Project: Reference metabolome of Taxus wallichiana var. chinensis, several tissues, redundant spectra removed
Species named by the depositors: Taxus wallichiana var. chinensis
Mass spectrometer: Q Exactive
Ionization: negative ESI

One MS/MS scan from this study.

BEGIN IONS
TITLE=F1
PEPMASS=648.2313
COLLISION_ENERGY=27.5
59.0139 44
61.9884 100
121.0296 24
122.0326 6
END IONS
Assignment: Small ions: 59.0139 C2H3O2-.
